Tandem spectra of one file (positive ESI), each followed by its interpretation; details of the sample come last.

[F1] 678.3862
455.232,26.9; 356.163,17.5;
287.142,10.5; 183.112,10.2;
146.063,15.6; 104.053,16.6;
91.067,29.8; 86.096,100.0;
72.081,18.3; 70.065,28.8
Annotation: Fragments with one fitting formula: 86.096 C5H12N+, 72.081 C4H10N+, 70.065 C4H8N+. Commonly read as 86.096 (leucine or isoleucine immonium), 70.065 (proline immonium), though other structures fit. Formula: undetermined. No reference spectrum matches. Retention time: 285 s.

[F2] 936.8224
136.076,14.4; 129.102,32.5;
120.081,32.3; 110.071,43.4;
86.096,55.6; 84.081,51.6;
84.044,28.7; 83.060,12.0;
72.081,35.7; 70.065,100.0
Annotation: Fragments with one fitting formula: 136.076 C8H10NO+, 129.102 C6H13N2O+, 120.081 C8H10N+, 110.071 C5H8N3+, 86.096 C5H12N+, 84.081 C5H10N+, 84.044 C4H6NO+, 83.060 C4H7N2+, 72.081 C4H10N+, 70.065 C4H8N+. Commonly read as 120.081 (phenylalanine immonium), 110.071 (histidine immonium), 86.096 (leucine or isoleucine immonium), though other structures fit. Formula: undetermined. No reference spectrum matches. Retention time: 288 s.

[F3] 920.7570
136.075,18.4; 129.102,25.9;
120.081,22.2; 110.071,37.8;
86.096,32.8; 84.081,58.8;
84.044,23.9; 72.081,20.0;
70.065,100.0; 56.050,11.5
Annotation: Fragments with one fitting formula: 136.075 C8H10NO+, 129.102 C6H13N2O+, 120.081 C8H10N+, 110.071 C5H8N3+, 86.096 C5H12N+, 84.081 C5H10N+, 84.044 C4H6NO+, 72.081 C4H10N+, 70.065 C4H8N+, 56.050 C3H6N+. Commonly read as 136.075 (tyrosine immonium), 120.081 (phenylalanine immonium), 110.071 (histidine immonium), though other structures fit. Formula: undetermined. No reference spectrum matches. Retention time: 289 s.

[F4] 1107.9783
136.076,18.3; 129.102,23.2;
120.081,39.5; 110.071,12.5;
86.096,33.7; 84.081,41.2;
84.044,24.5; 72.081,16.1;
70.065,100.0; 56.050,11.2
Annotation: Fragments with one fitting formula: 136.076 C8H10NO+, 129.102 C6H13N2O+, 120.081 C8H10N+, 110.071 C5H8N3+, 86.096 C5H12N+, 84.081 C5H10N+, 84.044 C4H6NO+, 72.081 C4H10N+, 70.065 C4H8N+, 56.050 C3H6N+. Commonly read as 136.076 (tyrosine immonium), 120.081 (phenylalanine immonium), 86.096 (leucine or isoleucine immonium), though other structures fit. Formula: undetermined. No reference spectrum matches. Retention time: 290 s.

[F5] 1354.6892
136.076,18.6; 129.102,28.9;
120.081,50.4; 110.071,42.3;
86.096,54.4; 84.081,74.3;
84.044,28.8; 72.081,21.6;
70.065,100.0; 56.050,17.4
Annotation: Fragments with one fitting formula: 136.076 C8H10NO+, 129.102 C6H13N2O+, 120.081 C8H10N+, 110.071 C5H8N3+, 86.096 C5H12N+, 84.081 C5H10N+, 84.044 C4H6NO+, 72.081 C4H10N+, 70.065 C4H8N+, 56.050 C3H6N+. Commonly read as 136.076 (tyrosine immonium), 120.081 (phenylalanine immonium), 110.071 (histidine immonium), though other structures fit. Formula: undetermined. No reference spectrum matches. Retention time: 290 s.

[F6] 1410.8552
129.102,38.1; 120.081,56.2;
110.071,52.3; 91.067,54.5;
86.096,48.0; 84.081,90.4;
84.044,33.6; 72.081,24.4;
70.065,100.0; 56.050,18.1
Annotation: Fragments with one fitting formula: 129.102 C6H13N2O+, 120.081 C8H10N+, 110.071 C5H8N3+, 86.096 C5H12N+, 84.081 C5H10N+, 84.044 C4H6NO+, 72.081 C4H10N+, 70.065 C4H8N+, 56.050 C3H6N+. Commonly read as 120.081 (phenylalanine immonium), 110.071 (histidine immonium), 86.096 (leucine or isoleucine immonium), though other structures fit. Formula: undetermined. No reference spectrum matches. Retention time: 290 s.

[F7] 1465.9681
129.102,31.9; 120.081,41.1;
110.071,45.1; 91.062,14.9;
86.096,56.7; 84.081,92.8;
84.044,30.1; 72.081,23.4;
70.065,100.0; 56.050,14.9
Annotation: Fragments with one fitting formula: 129.102 C6H13N2O+, 120.081 C8H10N+, 110.071 C5H8N3+, 86.096 C5H12N+, 84.081 C5H10N+, 84.044 C4H6NO+, 72.081 C4H10N+, 70.065 C4H8N+, 56.050 C3H6N+. Commonly read as 120.081 (phenylalanine immonium), 110.071 (histidine immonium), 86.096 (leucine or isoleucine immonium), though other structures fit. Formula: undetermined. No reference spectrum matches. Retention time: 291 s.

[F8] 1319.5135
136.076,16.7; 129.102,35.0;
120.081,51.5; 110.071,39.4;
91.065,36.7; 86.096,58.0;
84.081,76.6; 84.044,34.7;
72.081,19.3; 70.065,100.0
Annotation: Fragments with one fitting formula: 136.076 C8H10NO+, 129.102 C6H13N2O+, 120.081 C8H10N+, 110.071 C5H8N3+, 86.096 C5H12N+, 84.081 C5H10N+, 84.044 C4H6NO+, 72.081 C4H10N+, 70.065 C4H8N+. Commonly read as 136.076 (tyrosine immonium), 120.081 (phenylalanine immonium), 110.071 (histidine immonium), though other structures fit. Formula: undetermined. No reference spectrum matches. Retention time: 292 s.

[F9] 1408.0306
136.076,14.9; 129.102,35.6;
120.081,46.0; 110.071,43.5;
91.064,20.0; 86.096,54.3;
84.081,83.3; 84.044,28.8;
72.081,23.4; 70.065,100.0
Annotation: Fragments with one fitting formula: 136.076 C8H10NO+, 129.102 C6H13N2O+, 120.081 C8H10N+, 110.071 C5H8N3+, 86.096 C5H12N+, 84.081 C5H10N+, 84.044 C4H6NO+, 72.081 C4H10N+, 70.065 C4H8N+. Commonly read as 120.081 (phenylalanine immonium), 110.071 (histidine immonium), 86.096 (leucine or isoleucine immonium), though other structures fit. Formula: undetermined. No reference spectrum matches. Retention time: 292 s.

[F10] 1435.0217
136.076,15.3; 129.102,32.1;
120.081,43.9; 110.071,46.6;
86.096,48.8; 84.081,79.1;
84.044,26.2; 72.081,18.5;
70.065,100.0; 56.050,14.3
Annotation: Fragments with one fitting formula: 136.076 C8H10NO+, 129.102 C6H13N2O+, 120.081 C8H10N+, 110.071 C5H8N3+, 86.096 C5H12N+, 84.081 C5H10N+, 84.044 C4H6NO+, 72.081 C4H10N+, 70.065 C4H8N+, 56.050 C3H6N+. Commonly read as 136.076 (tyrosine immonium), 120.081 (phenylalanine immonium), 110.071 (histidine immonium), though other structures fit. Formula: undetermined. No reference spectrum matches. Retention time: 293 s.

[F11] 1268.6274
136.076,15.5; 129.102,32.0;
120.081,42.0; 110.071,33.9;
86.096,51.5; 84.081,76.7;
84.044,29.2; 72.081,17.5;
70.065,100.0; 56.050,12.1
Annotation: Fragments with one fitting formula: 136.076 C8H10NO+, 129.102 C6H13N2O+, 120.081 C8H10N+, 110.071 C5H8N3+, 86.096 C5H12N+, 84.081 C5H10N+, 84.044 C4H6NO+, 72.081 C4H10N+, 70.065 C4H8N+, 56.050 C3H6N+. Commonly read as 136.076 (tyrosine immonium), 120.081 (phenylalanine immonium), 110.071 (histidine immonium), though other structures fit. Formula: undetermined. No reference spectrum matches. Retention time: 293 s.

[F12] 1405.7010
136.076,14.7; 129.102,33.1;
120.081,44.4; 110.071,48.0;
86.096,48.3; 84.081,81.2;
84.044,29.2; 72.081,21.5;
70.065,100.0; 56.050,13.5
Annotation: Fragments with one fitting formula: 136.076 C8H10NO+, 129.102 C6H13N2O+, 120.081 C8H10N+, 110.071 C5H8N3+, 86.096 C5H12N+, 84.081 C5H10N+, 84.044 C4H6NO+, 72.081 C4H10N+, 70.065 C4H8N+, 56.050 C3H6N+. Commonly read as 120.081 (phenylalanine immonium), 110.071 (histidine immonium), 86.096 (leucine or isoleucine immonium), though other structures fit. Formula: undetermined. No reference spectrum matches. Retention time: 293 s.

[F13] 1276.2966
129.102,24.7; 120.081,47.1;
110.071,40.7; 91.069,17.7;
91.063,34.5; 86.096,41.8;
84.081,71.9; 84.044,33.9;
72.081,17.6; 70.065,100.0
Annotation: Fragments with one fitting formula: 129.102 C6H13N2O+, 120.081 C8H10N+, 110.071 C5H8N3+, 86.096 C5H12N+, 84.081 C5H10N+, 84.044 C4H6NO+, 72.081 C4H10N+, 70.065 C4H8N+. Commonly read as 120.081 (phenylalanine immonium), 110.071 (histidine immonium), 86.096 (leucine or isoleucine immonium), though other structures fit. Formula: undetermined. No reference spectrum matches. Retention time: 294 s.

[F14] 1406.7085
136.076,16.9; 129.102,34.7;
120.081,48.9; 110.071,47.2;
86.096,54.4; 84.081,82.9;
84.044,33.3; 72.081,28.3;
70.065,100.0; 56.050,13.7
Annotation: Fragments with one fitting formula: 136.076 C8H10NO+, 129.102 C6H13N2O+, 120.081 C8H10N+, 110.071 C5H8N3+, 86.096 C5H12N+, 84.081 C5H10N+, 84.044 C4H6NO+, 72.081 C4H10N+, 70.065 C4H8N+, 56.050 C3H6N+. Commonly read as 136.076 (tyrosine immonium), 120.081 (phenylalanine immonium), 110.071 (histidine immonium), though other structures fit. Formula: undetermined. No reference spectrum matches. Retention time: 294 s.

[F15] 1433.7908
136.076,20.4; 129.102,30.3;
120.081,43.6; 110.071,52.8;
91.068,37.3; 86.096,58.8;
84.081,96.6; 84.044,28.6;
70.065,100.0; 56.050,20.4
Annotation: Fragments with one fitting formula: 136.076 C8H10NO+, 129.102 C6H13N2O+, 120.081 C8H10N+, 110.071 C5H8N3+, 86.096 C5H12N+, 84.081 C5H10N+, 84.044 C4H6NO+, 70.065 C4H8N+, 56.050 C3H6N+. Commonly read as 136.076 (tyrosine immonium), 120.081 (phenylalanine immonium), 110.071 (histidine immonium), though other structures fit. Formula: undetermined. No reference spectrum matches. Retention time: 295 s.

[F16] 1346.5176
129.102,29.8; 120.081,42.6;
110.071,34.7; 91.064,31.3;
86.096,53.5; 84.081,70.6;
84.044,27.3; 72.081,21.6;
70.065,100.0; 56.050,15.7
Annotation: Fragments with one fitting formula: 129.102 C6H13N2O+, 120.081 C8H10N+, 110.071 C5H8N3+, 86.096 C5H12N+, 84.081 C5H10N+, 84.044 C4H6NO+, 72.081 C4H10N+, 70.065 C4H8N+, 56.050 C3H6N+. Commonly read as 120.081 (phenylalanine immonium), 110.071 (histidine immonium), 86.096 (leucine or isoleucine immonium), though other structures fit. Formula: undetermined. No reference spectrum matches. Retention time: 296 s.

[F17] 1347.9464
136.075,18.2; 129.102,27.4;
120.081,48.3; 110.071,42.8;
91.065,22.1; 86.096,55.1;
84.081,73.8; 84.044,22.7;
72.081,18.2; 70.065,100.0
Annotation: Fragments with one fitting formula: 136.075 C8H10NO+, 129.102 C6H13N2O+, 120.081 C8H10N+, 110.071 C5H8N3+, 86.096 C5H12N+, 84.081 C5H10N+, 84.044 C4H6NO+, 72.081 C4H10N+, 70.065 C4H8N+. Commonly read as 136.075 (tyrosine immonium), 120.081 (phenylalanine immonium), 110.071 (histidine immonium), though other structures fit. Formula: undetermined. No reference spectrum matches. Retention time: 297 s.

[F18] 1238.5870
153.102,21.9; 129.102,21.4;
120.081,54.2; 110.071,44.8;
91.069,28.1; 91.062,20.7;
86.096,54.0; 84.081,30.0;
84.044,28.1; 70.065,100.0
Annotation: Fragments with one fitting formula: 153.102 C8H13N2O+, 129.102 C6H13N2O+, 120.081 C8H10N+, 110.071 C5H8N3+, 86.096 C5H12N+, 84.081 C5H10N+, 84.044 C4H6NO+, 70.065 C4H8N+. Commonly read as 120.081 (phenylalanine immonium), 110.071 (histidine immonium), 86.096 (leucine or isoleucine immonium), though other structures fit. Formula: undetermined. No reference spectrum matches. Retention time: 297 s.

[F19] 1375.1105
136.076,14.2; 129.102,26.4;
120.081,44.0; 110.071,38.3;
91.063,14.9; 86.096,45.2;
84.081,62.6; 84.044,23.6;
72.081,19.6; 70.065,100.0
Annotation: Fragments with one fitting formula: 136.076 C8H10NO+, 129.102 C6H13N2O+, 120.081 C8H10N+, 110.071 C5H8N3+, 86.096 C5H12N+, 84.081 C5H10N+, 84.044 C4H6NO+, 72.081 C4H10N+, 70.065 C4H8N+. Commonly read as 120.081 (phenylalanine immonium), 110.071 (histidine immonium), 86.096 (leucine or isoleucine immonium), though other structures fit. Formula: undetermined. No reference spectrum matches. Retention time: 298 s.

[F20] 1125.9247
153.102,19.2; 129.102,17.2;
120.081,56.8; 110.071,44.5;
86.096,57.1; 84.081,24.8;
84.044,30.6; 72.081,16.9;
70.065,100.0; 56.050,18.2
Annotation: Fragments with one fitting formula: 153.102 C8H13N2O+, 129.102 C6H13N2O+, 120.081 C8H10N+, 110.071 C5H8N3+, 86.096 C5H12N+, 84.081 C5H10N+, 84.044 C4H6NO+, 72.081 C4H10N+, 70.065 C4H8N+, 56.050 C3H6N+. Commonly read as 120.081 (phenylalanine immonium), 110.071 (histidine immonium), 86.096 (leucine or isoleucine immonium), though other structures fit. Formula: undetermined. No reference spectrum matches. Retention time: 300 s.

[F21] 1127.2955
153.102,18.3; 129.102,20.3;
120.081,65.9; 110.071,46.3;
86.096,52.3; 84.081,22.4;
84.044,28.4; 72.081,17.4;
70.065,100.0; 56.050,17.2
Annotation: Fragments with one fitting formula: 153.102 C8H13N2O+, 129.102 C6H13N2O+, 120.081 C8H10N+, 110.071 C5H8N3+, 86.096 C5H12N+, 84.081 C5H10N+, 84.044 C4H6NO+, 72.081 C4H10N+, 70.065 C4H8N+, 56.050 C3H6N+. Commonly read as 120.081 (phenylalanine immonium), 110.071 (histidine immonium), 86.096 (leucine or isoleucine immonium), though other structures fit. Formula: undetermined. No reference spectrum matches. Retention time: 300 s.

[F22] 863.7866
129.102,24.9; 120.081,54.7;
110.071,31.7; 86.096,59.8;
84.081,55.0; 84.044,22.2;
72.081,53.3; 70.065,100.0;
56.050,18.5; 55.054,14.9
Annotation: Fragments with one fitting formula: 129.102 C6H13N2O+, 120.081 C8H10N+, 110.071 C5H8N3+, 86.096 C5H12N+, 84.081 C5H10N+, 84.044 C4H6NO+, 72.081 C4H10N+, 70.065 C4H8N+, 56.050 C3H6N+, 55.054 C4H7+. Commonly read as 120.081 (phenylalanine immonium), 110.071 (histidine immonium), 86.096 (leucine or isoleucine immonium), though other structures fit. Formula: undetermined. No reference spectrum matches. Retention time: 300 s.

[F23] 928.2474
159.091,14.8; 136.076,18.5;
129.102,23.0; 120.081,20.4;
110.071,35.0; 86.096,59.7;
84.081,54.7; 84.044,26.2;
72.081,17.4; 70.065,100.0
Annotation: Fragments with one fitting formula: 159.091 C10H11N2+, 136.076 C8H10NO+, 129.102 C6H13N2O+, 120.081 C8H10N+, 110.071 C5H8N3+, 86.096 C5H12N+, 84.081 C5H10N+, 84.044 C4H6NO+, 72.081 C4H10N+, 70.065 C4H8N+. Commonly read as 136.076 (tyrosine immonium), 120.081 (phenylalanine immonium), 110.071 (histidine immonium), though other structures fit. Formula: undetermined. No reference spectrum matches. Retention time: 302 s.

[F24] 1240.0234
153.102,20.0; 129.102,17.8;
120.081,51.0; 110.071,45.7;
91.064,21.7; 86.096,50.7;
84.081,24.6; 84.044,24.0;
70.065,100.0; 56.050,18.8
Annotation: Fragments with one fitting formula: 153.102 C8H13N2O+, 129.102 C6H13N2O+, 120.081 C8H10N+, 110.071 C5H8N3+, 86.096 C5H12N+, 84.081 C5H10N+, 84.044 C4H6NO+, 70.065 C4H8N+, 56.050 C3H6N+. Commonly read as 120.081 (phenylalanine immonium), 110.071 (histidine immonium), 86.096 (leucine or isoleucine immonium), though other structures fit. Formula: undetermined. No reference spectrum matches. Retention time: 303 s.

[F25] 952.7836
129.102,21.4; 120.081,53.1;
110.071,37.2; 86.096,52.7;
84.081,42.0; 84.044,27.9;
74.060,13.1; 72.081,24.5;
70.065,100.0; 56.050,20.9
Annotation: Fragments with one fitting formula: 129.102 C6H13N2O+, 120.081 C8H10N+, 110.071 C5H8N3+, 86.096 C5H12N+, 84.081 C5H10N+, 84.044 C4H6NO+, 74.060 C3H8NO+, 72.081 C4H10N+, 70.065 C4H8N+, 56.050 C3H6N+. Commonly read as 120.081 (phenylalanine immonium), 110.071 (histidine immonium), 86.096 (leucine or isoleucine immonium), though other structures fit. Formula: undetermined. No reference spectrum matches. Retention time: 303 s.

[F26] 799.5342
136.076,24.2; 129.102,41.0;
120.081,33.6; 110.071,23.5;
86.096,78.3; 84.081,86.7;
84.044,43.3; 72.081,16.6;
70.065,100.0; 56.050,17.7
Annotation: Fragments with one fitting formula: 136.076 C8H10NO+, 129.102 C6H13N2O+, 120.081 C8H10N+, 110.071 C5H8N3+, 86.096 C5H12N+, 84.081 C5H10N+, 84.044 C4H6NO+, 72.081 C4H10N+, 70.065 C4H8N+, 56.050 C3H6N+. Commonly read as 136.076 (tyrosine immonium), 120.081 (phenylalanine immonium), 110.071 (histidine immonium), though other structures fit. Formula: undetermined. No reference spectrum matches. Retention time: 303 s.

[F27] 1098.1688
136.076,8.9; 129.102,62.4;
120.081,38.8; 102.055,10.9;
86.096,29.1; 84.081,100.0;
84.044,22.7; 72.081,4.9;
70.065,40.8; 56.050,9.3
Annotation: Fragments with one fitting formula: 136.076 C8H10NO+, 129.102 C6H13N2O+, 120.081 C8H10N+, 102.055 C4H8NO2+, 86.096 C5H12N+, 84.081 C5H10N+, 84.044 C4H6NO+, 70.065 C4H8N+, 56.050 C3H6N+. Commonly read as 120.081 (phenylalanine immonium), 86.096 (leucine or isoleucine immonium), 84.081 (lysine or pipecolate immonium), though other structures fit. Formula: undetermined. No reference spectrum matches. Retention time: 304 s.

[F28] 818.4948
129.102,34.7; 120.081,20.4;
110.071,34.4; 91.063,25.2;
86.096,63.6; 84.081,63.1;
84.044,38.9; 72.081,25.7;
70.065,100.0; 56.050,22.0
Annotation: Fragments with one fitting formula: 129.102 C6H13N2O+, 120.081 C8H10N+, 110.071 C5H8N3+, 86.096 C5H12N+, 84.081 C5H10N+, 84.044 C4H6NO+, 72.081 C4H10N+, 70.065 C4H8N+, 56.050 C3H6N+. Commonly read as 120.081 (phenylalanine immonium), 110.071 (histidine immonium), 86.096 (leucine or isoleucine immonium), though other structures fit. Formula: undetermined. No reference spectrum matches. Retention time: 305 s.

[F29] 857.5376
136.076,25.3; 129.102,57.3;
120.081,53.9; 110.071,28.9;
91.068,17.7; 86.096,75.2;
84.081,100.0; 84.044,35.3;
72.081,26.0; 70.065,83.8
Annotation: Fragments with one fitting formula: 136.076 C8H10NO+, 129.102 C6H13N2O+, 120.081 C8H10N+, 110.071 C5H8N3+, 86.096 C5H12N+, 84.081 C5H10N+, 84.044 C4H6NO+, 72.081 C4H10N+, 70.065 C4H8N+. Commonly read as 136.076 (tyrosine immonium), 120.081 (phenylalanine immonium), 110.071 (histidine immonium), though other structures fit. Formula: undetermined. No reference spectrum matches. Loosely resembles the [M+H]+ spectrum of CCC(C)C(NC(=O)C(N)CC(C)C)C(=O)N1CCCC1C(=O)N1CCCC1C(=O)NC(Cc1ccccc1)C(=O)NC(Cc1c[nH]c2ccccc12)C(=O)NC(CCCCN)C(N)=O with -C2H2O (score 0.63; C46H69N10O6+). Retention time: 307 s.

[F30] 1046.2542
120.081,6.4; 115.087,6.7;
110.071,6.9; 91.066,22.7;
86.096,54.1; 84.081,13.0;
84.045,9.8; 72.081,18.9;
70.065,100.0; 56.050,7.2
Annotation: Fragments with one fitting formula: 120.081 C8H10N+, 115.087 C5H11N2O+, 110.071 C5H8N3+, 86.096 C5H12N+, 84.081 C5H10N+, 84.045 C4H6NO+, 72.081 C4H10N+, 70.065 C4H8N+, 56.050 C3H6N+. Commonly read as 86.096 (leucine or isoleucine immonium), 70.065 (proline immonium), though other structures fit. Formula: undetermined. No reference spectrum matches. Retention time: 307 s.

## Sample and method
Source: Mus musculus
MS platform: Q Exactive
Preparation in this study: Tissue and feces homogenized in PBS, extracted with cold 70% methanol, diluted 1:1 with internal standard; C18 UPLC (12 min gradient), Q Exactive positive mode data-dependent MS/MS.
Genotype: Baat knockout
Extract: 70% methanol
Material: kidney
Title: BAAT knockout mouse metabolome
Repository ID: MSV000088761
